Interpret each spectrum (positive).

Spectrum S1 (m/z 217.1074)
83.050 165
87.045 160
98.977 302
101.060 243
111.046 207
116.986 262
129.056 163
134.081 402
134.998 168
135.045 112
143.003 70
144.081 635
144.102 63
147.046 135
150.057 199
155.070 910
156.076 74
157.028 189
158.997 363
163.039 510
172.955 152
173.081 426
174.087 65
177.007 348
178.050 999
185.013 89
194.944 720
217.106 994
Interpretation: Best ion formula, uncertain: C10H17O5+. Some main peaks are unassigned, so the spectrum may be mixed. It comes off at 1.3 min.

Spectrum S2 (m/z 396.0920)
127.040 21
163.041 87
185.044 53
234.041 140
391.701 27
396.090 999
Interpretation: Tentatively DIMBOA + O-Hex, COc1ccc2c(c1)OC(OC1OC(CO)C(O)C(O)C1O)C(=O)N2O or a related isomer (C15H19NO10, [M+Na]+). A better scan would help confirm this. It comes off at 1.3 min.
Peak assignments: 127.040 = C6H7O3+; 185.044 = C8H9O5+; 234.041 = C11H8NO5+; 396.090 = C15H19NNaO10+ (precursor)
Structure candidates for C15H19NO10 [M+Na]+, most likely first: DIMBOA + O-Hex, COc1ccc2c(c1)OC(OC1OC(CO)C(O)C(O)C1O)C(=O)N2O, p=59%; COc1ccc2c(c1)OC(O)C(=O)N2OC1OC(CO)C(O)C(O)C1O, p=3%; none of these, p=38%

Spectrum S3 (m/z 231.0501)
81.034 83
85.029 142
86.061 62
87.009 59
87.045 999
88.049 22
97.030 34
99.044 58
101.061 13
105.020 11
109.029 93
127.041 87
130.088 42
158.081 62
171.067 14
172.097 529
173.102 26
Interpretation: Best ion formula, uncertain: C9H11O7+. Possibly formed in the source. It comes off at 1.3 min.
Peak assignments: 81.034 = C5H5O+; 85.029 = C4H5O2+; 87.045 = C4H7O2+; 99.044 = C5H7O2+; 109.029 = C6H5O2+

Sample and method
Species: Zea mays
MS platform: Q-Exactive
Method: Q-Exactive LC-MS/MS
Health: infected
Study: 3D-Maize I
